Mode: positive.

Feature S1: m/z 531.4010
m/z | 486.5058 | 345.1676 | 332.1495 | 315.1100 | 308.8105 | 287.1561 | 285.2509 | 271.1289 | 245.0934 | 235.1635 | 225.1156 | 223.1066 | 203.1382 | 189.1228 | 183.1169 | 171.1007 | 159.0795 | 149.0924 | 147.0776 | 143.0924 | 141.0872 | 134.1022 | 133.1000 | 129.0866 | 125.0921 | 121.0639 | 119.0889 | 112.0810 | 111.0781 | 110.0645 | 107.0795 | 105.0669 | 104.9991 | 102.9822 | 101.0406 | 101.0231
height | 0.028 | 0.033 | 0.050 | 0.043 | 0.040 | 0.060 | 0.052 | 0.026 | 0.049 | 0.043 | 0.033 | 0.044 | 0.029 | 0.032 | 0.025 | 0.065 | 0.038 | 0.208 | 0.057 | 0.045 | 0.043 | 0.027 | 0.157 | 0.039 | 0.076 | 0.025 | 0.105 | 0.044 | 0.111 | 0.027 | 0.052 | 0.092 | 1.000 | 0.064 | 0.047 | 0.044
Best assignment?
Low-mass fragments fit 171.1007 C9H15O3+, 133.1000 C10H13+. Eluted at 12.5 min. Collision energy 40.

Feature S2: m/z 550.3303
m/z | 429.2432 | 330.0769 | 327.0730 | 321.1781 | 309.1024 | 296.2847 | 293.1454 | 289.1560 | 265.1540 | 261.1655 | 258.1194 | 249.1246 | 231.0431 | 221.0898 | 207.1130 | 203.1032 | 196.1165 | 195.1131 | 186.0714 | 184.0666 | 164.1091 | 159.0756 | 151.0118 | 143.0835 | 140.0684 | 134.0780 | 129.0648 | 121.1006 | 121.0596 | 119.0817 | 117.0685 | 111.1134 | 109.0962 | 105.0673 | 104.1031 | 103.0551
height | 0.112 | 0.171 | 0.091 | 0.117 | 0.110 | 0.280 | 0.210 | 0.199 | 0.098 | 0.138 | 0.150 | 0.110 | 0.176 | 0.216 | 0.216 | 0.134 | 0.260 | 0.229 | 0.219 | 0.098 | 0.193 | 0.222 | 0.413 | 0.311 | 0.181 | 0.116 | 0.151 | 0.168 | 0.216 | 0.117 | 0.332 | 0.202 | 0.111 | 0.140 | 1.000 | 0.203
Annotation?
Best ion formula, uncertain: C26H44N7O6+. The call may need more than this one scan. Eluted at 12.6 min. Collision energy 42.
Peak formulas, by exact mass: 117.0685 = C9H9+; 121.0596 = C3H9N2O3+; 121.1006 = C9H13+; 129.0648 = C5H9N2O2+; 140.0684 = C5H8N4O+•; 143.0835 = C11H11+; 159.0756 = C6H11N2O3+; 203.1032 = C9H11N6+; 221.0898 = C11H13N2O3+; 249.1246 = C18H17O+; 261.1655 = C9H21N6O3+; 265.1540 = C14H21N2O3+; 289.1560 = C21H21O+; 293.1454 = C13H19N5O3+•; 309.1024 = C12H15N5O5+•; 321.1781 = C17H25N2O4+; 429.2432 = C18H33N6O6+

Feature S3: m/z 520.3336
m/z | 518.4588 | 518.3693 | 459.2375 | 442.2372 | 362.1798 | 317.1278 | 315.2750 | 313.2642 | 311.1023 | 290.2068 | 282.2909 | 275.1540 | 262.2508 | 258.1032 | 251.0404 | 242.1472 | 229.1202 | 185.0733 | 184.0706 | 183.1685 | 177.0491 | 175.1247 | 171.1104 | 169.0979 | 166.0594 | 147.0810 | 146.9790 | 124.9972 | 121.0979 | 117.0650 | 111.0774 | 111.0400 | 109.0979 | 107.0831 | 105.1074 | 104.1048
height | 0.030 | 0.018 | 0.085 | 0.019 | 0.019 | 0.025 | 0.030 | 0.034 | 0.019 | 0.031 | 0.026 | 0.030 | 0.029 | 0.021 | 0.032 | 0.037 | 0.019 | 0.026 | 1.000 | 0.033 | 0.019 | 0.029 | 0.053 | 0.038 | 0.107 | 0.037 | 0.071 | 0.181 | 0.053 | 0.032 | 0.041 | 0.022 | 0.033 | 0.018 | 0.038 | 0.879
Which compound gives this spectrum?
Ion formula C26H51NO7P+; adduct and structure open. This scan alone may not settle the call. Eluted at 12.6 min. Collision energy 39.

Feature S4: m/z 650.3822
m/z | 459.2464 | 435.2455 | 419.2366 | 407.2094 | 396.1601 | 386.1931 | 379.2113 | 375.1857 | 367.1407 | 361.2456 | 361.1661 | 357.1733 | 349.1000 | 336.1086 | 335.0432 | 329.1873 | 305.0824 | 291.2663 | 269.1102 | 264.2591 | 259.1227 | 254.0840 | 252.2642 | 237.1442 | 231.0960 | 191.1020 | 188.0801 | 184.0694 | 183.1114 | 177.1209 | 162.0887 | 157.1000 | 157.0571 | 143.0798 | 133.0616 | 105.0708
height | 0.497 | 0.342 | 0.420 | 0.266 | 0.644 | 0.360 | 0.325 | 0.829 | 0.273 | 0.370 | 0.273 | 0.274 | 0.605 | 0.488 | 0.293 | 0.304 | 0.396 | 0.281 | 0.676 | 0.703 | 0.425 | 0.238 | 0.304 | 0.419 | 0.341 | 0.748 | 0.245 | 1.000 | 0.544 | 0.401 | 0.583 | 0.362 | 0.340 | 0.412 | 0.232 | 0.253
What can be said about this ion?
Low-mass fragments fit 157.1000 C12H13+, 143.0798 C6H11N2O2+. Eluted at 12.8 min. Collision energy 50.

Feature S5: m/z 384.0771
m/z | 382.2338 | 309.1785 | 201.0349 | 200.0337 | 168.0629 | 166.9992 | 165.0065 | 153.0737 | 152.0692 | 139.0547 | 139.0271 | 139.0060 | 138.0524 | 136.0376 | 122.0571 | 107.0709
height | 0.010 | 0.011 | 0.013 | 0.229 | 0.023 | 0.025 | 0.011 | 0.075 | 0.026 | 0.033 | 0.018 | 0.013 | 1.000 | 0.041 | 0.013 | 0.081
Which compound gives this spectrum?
Ion formula C16H16F2N3O4S+; adduct and structure open. Eluted at 12.8 min. Collision energy 28.

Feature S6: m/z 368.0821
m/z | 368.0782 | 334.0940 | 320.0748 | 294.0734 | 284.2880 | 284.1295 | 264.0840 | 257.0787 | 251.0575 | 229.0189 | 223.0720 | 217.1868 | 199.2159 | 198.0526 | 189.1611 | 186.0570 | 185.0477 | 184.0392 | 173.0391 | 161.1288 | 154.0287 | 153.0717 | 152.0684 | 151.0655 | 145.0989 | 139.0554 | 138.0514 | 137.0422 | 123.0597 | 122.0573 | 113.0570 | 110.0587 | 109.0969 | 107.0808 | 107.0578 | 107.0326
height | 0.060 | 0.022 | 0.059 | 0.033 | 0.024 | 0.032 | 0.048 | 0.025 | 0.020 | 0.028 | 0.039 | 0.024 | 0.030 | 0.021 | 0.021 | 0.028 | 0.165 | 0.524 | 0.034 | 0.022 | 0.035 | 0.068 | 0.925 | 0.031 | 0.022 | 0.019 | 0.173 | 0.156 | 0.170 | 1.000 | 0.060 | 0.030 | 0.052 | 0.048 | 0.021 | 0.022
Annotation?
Ion formula C16H16F2N3O3S+; adduct and structure open. Class: Benzimidazoles. Eluted at 12.8 min. Collision energy 27.
Peak formulas, by exact mass: 107.0808 = C3H11N2O2+; 137.0422 = C5H10FOS+; 152.0684 = C8H10NO2+; 184.0392 = C8H7FNO3+; 185.0477 = C8H8FNO3+•

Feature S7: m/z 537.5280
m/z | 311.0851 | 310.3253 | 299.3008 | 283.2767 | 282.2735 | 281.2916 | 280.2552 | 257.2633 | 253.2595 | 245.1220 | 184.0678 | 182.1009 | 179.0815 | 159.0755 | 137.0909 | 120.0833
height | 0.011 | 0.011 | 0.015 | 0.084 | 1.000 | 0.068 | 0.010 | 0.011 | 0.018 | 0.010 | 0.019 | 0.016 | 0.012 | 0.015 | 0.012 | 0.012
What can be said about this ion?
Ion formula C34H69N2O2+; adduct and structure open. This scan alone may not settle the call. Some main peaks are unassigned, so the spectrum may be mixed. Eluted at 12.8 min. Collision energy 41.

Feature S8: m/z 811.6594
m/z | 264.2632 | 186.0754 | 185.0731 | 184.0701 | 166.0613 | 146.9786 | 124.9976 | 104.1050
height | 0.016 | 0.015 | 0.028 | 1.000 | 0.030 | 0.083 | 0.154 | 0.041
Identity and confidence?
Best ion formula, uncertain: C47H92N2O6P+. Eluted at 12.9 min. Collision energy 62.

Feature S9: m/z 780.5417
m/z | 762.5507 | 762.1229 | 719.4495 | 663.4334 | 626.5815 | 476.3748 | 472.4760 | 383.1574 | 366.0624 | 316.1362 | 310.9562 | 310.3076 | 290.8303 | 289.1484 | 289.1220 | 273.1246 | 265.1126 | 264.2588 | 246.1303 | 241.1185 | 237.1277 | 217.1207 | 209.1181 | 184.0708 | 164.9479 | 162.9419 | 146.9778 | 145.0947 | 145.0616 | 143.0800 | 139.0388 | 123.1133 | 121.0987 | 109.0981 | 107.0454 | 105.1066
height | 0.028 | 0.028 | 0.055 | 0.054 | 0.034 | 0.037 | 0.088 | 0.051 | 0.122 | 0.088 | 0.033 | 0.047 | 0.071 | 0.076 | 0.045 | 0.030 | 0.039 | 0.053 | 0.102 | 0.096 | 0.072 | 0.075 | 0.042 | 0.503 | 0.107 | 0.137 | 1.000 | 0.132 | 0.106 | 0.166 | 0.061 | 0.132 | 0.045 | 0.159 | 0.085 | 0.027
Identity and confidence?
Best ion formula, uncertain: C42H80NNaO8P+. Another ion of the same compound would help confirm this. Eluted at 13.0 min. Collision energy 60.

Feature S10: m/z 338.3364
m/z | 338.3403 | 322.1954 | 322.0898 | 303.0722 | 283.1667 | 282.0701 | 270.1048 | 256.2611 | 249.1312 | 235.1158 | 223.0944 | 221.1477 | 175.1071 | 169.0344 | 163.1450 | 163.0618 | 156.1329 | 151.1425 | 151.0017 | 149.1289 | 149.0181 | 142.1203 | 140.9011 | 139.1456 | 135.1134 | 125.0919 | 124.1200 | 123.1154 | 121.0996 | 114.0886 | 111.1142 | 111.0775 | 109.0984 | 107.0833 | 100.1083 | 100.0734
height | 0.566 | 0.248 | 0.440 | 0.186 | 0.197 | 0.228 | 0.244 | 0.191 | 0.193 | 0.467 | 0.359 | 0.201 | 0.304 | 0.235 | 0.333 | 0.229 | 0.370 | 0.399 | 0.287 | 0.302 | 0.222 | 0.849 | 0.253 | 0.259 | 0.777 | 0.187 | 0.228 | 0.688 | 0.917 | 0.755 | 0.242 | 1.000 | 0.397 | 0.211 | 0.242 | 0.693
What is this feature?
Low-mass fragments fit 123.1154 C9H15+, 121.0996 C9H13+. Eluted at 13.0 min. Collision energy 24.6.

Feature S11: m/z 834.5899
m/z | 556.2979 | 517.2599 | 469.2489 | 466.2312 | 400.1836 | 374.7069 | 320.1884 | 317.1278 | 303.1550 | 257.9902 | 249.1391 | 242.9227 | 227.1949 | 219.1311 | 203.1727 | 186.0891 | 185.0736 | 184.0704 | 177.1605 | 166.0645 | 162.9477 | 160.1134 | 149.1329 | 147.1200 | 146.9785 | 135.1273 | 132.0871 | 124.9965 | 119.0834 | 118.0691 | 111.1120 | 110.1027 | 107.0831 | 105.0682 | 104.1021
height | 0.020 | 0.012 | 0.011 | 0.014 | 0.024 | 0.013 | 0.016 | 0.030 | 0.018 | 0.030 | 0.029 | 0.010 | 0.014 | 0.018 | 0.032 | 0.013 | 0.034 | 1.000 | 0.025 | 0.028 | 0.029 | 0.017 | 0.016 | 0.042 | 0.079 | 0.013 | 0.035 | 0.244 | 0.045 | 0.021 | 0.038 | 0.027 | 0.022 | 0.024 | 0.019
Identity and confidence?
Ion formula C48H85NO8P+; adduct and structure open. Class: Glycerophospholipids. This scan alone may not settle the call. Eluted at 13.1 min. Collision energy 64.3.
Peak formulas, by exact mass: 184.0704 = C9H12O4+•

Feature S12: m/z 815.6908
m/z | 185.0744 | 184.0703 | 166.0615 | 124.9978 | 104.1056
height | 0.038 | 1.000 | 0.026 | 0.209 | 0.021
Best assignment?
Best ion formula, uncertain: C47H94N2O6P+. The selected precursor is its M+2 isotope peak. Eluted at 13.1 min. Collision energy 63.

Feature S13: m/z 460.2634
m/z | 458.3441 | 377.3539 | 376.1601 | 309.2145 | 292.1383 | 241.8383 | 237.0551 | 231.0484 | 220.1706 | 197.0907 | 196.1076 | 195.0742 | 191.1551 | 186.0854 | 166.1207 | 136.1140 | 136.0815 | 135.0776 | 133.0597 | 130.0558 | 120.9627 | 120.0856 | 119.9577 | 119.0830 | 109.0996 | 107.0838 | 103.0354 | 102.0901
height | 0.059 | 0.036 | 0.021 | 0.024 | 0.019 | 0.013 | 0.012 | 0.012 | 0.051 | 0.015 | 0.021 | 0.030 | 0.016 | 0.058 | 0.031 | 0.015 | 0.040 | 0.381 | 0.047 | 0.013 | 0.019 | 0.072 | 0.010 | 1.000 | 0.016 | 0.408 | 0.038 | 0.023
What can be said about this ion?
Best ion formula, uncertain: C26H38NO6+. This scan alone may not settle the call. Some main peaks are unassigned, so the spectrum may be mixed. Eluted at 13.2 min. Collision energy 34.

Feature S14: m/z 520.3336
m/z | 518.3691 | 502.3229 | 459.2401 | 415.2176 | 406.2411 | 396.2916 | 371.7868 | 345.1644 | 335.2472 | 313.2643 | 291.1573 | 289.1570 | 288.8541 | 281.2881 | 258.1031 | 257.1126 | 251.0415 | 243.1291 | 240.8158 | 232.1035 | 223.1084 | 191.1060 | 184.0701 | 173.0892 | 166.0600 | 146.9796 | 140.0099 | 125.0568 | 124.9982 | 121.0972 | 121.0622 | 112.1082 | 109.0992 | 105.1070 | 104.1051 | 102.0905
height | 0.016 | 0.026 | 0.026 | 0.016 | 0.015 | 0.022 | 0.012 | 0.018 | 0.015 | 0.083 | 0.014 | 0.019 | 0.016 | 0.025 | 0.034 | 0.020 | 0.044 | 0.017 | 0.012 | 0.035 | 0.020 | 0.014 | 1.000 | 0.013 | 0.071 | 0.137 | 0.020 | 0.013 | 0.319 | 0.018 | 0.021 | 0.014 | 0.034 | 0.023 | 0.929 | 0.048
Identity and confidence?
Ion formula C26H51NO7P+; adduct and structure open. This scan alone may not settle the call. Eluted at 13.2 min. Collision energy 39.

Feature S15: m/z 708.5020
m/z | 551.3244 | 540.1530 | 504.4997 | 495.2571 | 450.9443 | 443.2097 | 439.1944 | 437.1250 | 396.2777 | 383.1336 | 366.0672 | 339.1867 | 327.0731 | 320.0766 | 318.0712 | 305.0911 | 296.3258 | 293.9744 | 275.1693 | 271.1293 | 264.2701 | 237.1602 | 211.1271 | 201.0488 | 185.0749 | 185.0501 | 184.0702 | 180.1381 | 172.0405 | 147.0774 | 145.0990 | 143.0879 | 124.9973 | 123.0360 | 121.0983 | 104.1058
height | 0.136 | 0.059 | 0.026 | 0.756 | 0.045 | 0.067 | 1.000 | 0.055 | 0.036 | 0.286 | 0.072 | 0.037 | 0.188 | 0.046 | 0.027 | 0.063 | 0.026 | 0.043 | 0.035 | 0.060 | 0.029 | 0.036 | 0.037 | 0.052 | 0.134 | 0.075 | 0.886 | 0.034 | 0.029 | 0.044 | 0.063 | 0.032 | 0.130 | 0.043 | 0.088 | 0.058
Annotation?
Low-mass fragments fit 145.0990 C11H13+, 104.1058 C5H14NO+. Eluted at 13.3 min. Collision energy 54.

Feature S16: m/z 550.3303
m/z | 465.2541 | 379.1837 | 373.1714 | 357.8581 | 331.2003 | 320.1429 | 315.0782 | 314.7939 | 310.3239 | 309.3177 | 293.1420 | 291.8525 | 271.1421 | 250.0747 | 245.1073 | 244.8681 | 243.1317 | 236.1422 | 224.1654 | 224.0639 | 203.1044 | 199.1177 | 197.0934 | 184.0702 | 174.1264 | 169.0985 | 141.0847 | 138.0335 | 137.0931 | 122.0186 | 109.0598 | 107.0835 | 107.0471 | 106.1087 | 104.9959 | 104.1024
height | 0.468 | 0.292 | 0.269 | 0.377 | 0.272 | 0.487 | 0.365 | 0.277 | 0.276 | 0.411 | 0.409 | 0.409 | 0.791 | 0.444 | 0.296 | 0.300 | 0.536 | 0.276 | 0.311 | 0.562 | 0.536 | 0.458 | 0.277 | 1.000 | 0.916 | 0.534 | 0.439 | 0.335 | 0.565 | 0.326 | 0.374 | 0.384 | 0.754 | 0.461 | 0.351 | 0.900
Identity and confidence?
Low-mass fragments fit 174.1264 C12H16N+. Eluted at 13.3 min. Collision energy 42.

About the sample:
Species: Homo sapiens
Instrument: Agilent 6550 QTOF
This injection: material: follicular fluid; clinical group: unexplained infertility; method: RPLC positive mode; fertility status: UI; sample source: Follicular fluid
Data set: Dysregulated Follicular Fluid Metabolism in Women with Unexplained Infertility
